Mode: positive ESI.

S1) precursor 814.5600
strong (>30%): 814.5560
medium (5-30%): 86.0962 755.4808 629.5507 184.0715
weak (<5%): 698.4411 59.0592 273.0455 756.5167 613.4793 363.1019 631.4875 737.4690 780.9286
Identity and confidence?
Ion formula probably C42H82NNaO10P+. Retention 5.1 min. CE 20.
Peak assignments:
  m/z 814.5560 C42H82NNaO10P+ precursor
  m/z 755.4808 C39H73NaO10P+
  m/z 629.5507 C41H73O4+
  m/z 86.0962 C5H12N+

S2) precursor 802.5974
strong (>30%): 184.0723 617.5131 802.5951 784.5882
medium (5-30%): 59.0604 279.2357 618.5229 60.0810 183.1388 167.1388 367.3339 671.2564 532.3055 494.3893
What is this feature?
Tentatively the lipid PC 36:2;O (C44H84NO9P, [M+H]+). Retention 4.9 min. CE 20.
Peak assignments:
  m/z 802.5951 C44H85NO9P+ precursor
  m/z 617.5131 C39H69O5+
  m/z 184.0723 C5H15NO4P+
  m/z 60.0810 C3H10N+

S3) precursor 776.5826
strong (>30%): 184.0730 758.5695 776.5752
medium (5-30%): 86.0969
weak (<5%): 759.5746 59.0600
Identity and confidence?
Tentatively the lipid PC 34:1;O (C42H82NO9P, [M+H]+). Another ion of the same compound would help confirm this. Retention 5.0 min. CE 20.
Peak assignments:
  m/z 776.5752 C42H83NO9P+ precursor
  m/z 758.5695 C42H81NO8P+
  m/z 184.0730 C5H15NO4P+
  m/z 86.0969 C5H12N+

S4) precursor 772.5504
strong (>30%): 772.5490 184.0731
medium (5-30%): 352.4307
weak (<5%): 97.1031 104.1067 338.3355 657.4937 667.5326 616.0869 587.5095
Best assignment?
Probably PC 34:3;O, C42H78NO9P, as [M+H]+. Retention 5.0 min. CE 20.
Peak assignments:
  m/z 772.5490 C42H79NO9P+ precursor
  m/z 184.0731 C5H15NO4P+
  m/z 104.1067 C5H14NO+

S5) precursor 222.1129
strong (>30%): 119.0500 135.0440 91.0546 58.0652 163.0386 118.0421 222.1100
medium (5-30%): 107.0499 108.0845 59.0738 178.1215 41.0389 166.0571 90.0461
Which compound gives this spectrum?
Ion formula C12H16NO3+; adduct and structure open. A better scan would help confirm this. Retention 5.1 min. CE 20.
Peak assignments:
  m/z 222.1100 C12H16NO3+ precursor
  m/z 163.0386 C9H7O3+
  m/z 135.0440 C8H7O2+
  m/z 119.0500 C8H7O+
  m/z 118.0421 C8H6O+•
  m/z 107.0499 C7H7O+
  m/z 91.0546 C7H7+
  m/z 58.0652 C3H8N+
  m/z 41.0389 C3H5+

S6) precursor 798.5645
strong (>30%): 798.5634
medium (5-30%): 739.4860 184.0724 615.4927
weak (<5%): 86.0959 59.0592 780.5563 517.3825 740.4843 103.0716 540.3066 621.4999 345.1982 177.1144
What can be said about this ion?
Probably PC 34:1;O, C42H82NO9P, as [M+Na]+. Retention 5.0 min. CE 20.
Peak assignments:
  m/z 798.5634 C42H82NNaO9P+ precursor
  m/z 740.4843 C38H72NNaO9P+
  m/z 739.4860 C39H73NaO9P+
  m/z 540.3066 C26H48NNaO7P+
  m/z 86.0959 C5H12N+

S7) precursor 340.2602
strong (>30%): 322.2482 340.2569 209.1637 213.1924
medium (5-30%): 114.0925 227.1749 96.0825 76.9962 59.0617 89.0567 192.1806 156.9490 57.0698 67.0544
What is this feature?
Mass differences fit H2O to 322.2482. Low-mass fragments fit 67.0544 C5H7+, 57.0698 C4H9+. Retention 5.0 min. CE 20.

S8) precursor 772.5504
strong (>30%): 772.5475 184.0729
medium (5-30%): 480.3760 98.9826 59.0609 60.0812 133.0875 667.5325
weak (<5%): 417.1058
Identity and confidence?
Probably PC 34:3;O, C42H78NO9P, as [M+H]+. Retention 4.8 min. CE 20.
Peak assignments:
  m/z 772.5475 C42H79NO9P+ precursor
  m/z 184.0729 C5H15NO4P+
  m/z 60.0812 C3H10N+

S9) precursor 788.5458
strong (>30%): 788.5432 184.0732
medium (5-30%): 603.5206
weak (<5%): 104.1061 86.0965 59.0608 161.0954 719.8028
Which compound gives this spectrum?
Likely formula C42H78NO10P ([M+H]+, ion C42H79NO10P+). Likely class: Glycerophospholipids. Retention 4.7 min. CE 20.
Peak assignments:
  m/z 788.5432 C42H79NO10P+ precursor
  m/z 603.5206 C35H71O7+
  m/z 184.0732 C5H15NO4P+
  m/z 161.0954 C11H13O+
  m/z 104.1061 C5H14NO+
  m/z 86.0965 C5H12N+

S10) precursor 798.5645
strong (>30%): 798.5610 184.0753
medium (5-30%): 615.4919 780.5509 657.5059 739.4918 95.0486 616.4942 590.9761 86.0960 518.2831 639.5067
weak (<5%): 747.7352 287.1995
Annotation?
Ion formula probably C42H82NNaO9P+. Likely class: Glycerophospholipids. A better scan would help confirm this. Retention 4.9 min. CE 20.
Peak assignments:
  m/z 798.5610 C42H82NNaO9P+ precursor
  m/z 780.5509 C42H80NNaO8P+
  m/z 639.5067 C36H73NaO5P+
  m/z 615.4919 C39H68O3P+
  m/z 518.2831 C23H46NNaO8P+
  m/z 287.1995 C19H27O2+
  m/z 184.0753 C12H10NO+
  m/z 95.0486 C6H7O+
  m/z 86.0960 C5H12N+

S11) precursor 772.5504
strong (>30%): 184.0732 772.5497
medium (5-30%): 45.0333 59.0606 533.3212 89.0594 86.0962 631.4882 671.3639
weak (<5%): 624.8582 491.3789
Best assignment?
Tentatively the lipid PC 34:3;O (C42H78NO9P, [M+H]+). Retention 5.0 min. CE 20.
Peak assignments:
  m/z 772.5497 C42H79NO9P+ precursor
  m/z 184.0732 C5H15NO4P+
  m/z 86.0962 C5H12N+
  m/z 45.0333 C2H5O+

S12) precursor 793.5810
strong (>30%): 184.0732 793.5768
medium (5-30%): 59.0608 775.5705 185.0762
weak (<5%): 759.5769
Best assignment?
Tentatively the lipid PC 34:1;O2 (C42H82NO10P, [M+H]+). The selected precursor is its M+1 isotope peak. Retention 4.8 min. CE 20.

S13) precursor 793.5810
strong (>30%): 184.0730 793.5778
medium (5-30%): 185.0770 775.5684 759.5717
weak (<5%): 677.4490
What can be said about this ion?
Probably PC 34:1;O2, C42H82NO10P, as [M+H]+. The selected precursor is its M+1 isotope peak. Retention 5.1 min. CE 20.

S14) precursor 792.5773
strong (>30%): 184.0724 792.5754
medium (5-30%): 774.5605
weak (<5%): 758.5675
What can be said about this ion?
Probably PC 34:1;O2, C42H82NO10P, as [M+H]+. Retention 5.1 min. CE 20.
Peak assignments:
  m/z 792.5754 C42H83NO10P+ precursor
  m/z 184.0724 C5H15NO4P+

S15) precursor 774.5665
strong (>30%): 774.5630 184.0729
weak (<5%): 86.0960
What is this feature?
Likely formula C42H80NO9P ([M+H]+, ion C42H81NO9P+). Likely class: Glycerophospholipids. Retention 5.1 min. CE 20.
Peak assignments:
  m/z 774.5630 C42H81NO9P+ precursor
  m/z 184.0729 C5H15NO4P+
  m/z 86.0960 C5H12N+

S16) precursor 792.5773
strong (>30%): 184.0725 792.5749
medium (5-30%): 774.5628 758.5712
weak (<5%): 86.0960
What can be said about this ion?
Probably PC 34:1;O2, C42H82NO10P, as [M+H]+. Retention 4.9 min. CE 20.
Peak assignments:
  m/z 792.5749 C42H83NO10P+ precursor
  m/z 774.5628 C42H81NO9P+
  m/z 184.0725 C5H15NO4P+
  m/z 86.0960 C5H12N+

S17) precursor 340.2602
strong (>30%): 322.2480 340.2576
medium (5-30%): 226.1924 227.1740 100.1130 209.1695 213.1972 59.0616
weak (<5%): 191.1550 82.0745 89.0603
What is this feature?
Formula candidates: C18H34N3O3+, score 0.85. Top candidate: [M+H]+ of C18H33N3O3. Assuming C18H34N3O3+: assigned ions: 322.2480 C18H32N3O2+, 191.1550 C12H19N2+. Mass differences fit H2O to 322.2480. Retention 4.7 min. CE 20.

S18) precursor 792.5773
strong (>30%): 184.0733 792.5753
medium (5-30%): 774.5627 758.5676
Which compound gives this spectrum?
Probably PC 34:1;O2, C42H82NO10P, as [M+H]+. Retention 5.1 min. CE 20.
Peak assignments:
  m/z 792.5753 C42H83NO10P+ precursor
  m/z 774.5627 C42H81NO9P+
  m/z 184.0733 C5H15NO4P+

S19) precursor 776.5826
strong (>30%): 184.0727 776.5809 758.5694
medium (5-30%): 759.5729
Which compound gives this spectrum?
Probably PC 34:1;O, C42H82NO9P, as [M+H]+. Another ion of the same compound would help confirm this. Retention 4.9 min. CE 20.
Peak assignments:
  m/z 776.5809 C42H83NO9P+ precursor
  m/z 758.5694 C42H81NO8P+
  m/z 184.0727 C5H15NO4P+

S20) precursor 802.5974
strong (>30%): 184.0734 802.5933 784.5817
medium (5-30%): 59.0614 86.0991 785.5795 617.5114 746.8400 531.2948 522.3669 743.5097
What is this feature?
Likely formula C44H84NO9P ([M+H]+, ion C44H85NO9P+). Likely class: Glycerophospholipids. Retention 5.1 min. CE 20.
Peak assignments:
  m/z 802.5933 C44H85NO9P+ precursor
  m/z 784.5817 C44H83NO8P+
  m/z 617.5114 C39H69O5+
  m/z 184.0734 C5H15NO4P+

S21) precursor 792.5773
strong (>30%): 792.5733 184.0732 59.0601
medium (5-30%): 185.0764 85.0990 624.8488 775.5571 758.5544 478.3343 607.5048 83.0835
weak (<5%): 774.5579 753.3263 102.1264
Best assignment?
Tentatively the lipid PC 34:1;O2 (C42H82NO10P, [M+H]+). Retention 4.8 min. CE 20.
Peak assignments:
  m/z 792.5733 C42H83NO10P+ precursor
  m/z 607.5048 C34H72O6P+
  m/z 184.0732 C5H15NO4P+

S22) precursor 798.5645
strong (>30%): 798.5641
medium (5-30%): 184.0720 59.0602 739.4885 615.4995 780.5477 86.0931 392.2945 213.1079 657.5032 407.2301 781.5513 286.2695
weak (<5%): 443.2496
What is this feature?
Ion formula probably C42H82NNaO9P+. Retention 5.1 min. CE 20.
Peak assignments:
  m/z 798.5641 C42H82NNaO9P+ precursor
  m/z 780.5477 C42H80NNaO8P+
  m/z 739.4885 C39H73NaO9P+
  m/z 615.4995 C39H67O5+
  m/z 407.2301 C22H33NO6+•
  m/z 392.2945 C27H38NO+
  m/z 184.0720 C9H12O4+•

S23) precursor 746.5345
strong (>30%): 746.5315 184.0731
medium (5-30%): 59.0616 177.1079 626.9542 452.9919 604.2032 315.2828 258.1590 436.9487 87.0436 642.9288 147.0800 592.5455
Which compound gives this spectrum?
Ion formula probably C40H77NO9P+. A better scan would help confirm this. Retention 4.7 min. CE 20.

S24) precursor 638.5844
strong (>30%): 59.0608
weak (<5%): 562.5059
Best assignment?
Formula candidates: C38H76N3O4+, score 0.08. Low-mass fragments fit 59.0608 C2H7N2+. Retention 5.1 min. CE 20.

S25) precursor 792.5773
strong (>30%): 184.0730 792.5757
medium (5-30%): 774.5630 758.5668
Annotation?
Probably PC 34:1;O2, C42H82NO10P, as [M+H]+. Retention 5.0 min. CE 20.
Peak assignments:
  m/z 792.5757 C42H83NO10P+ precursor
  m/z 774.5630 C42H81NO9P+
  m/z 184.0730 C5H15NO4P+

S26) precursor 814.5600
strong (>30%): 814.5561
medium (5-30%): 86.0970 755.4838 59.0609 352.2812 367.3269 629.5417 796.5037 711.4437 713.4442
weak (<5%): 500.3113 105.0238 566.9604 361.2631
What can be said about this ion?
Ion formula C42H82NNaO10P+; adduct and structure open. Another ion of the same compound would help confirm this. Retention 5.0 min. CE 20.

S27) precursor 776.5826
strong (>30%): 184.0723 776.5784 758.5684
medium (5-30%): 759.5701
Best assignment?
Probably PC 34:1;O, C42H82NO9P, as [M+H]+. Another ion of the same compound would help confirm this. Retention 5.0 min. CE 20.
Peak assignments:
  m/z 776.5784 C42H83NO9P+ precursor
  m/z 758.5684 C42H81NO8P+
  m/z 184.0723 C5H15NO4P+

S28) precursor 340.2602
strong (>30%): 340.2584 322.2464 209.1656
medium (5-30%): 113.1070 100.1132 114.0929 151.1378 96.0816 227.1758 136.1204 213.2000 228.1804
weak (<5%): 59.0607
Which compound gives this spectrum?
Ion formula probably C18H34N3O3+. This spectrum alone may not be enough to confirm it. Retention 4.9 min. CE 20.

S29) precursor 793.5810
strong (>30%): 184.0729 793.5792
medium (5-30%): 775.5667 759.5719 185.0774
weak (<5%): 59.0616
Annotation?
Probably PC 34:1;O2, C42H82NO10P, as [M+H]+. The selected precursor is its M+1 isotope peak. Retention 4.9 min. CE 20.

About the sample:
Species named by the depositors: Mesocricetus auratus
Mass spectrometer: Agilent 6545 QTOF
Run details: chromatography: Reversed phase; Agilent InfinityLab Poroshell 120 EC-C18 (100 x 3mm,2.7um); material: Brain
Study: Advanced Lipidomics Using UHPLC-ESI-QTOF-MS/MS Reveals Novel Lipids in Hibernating Syrian Hamsters
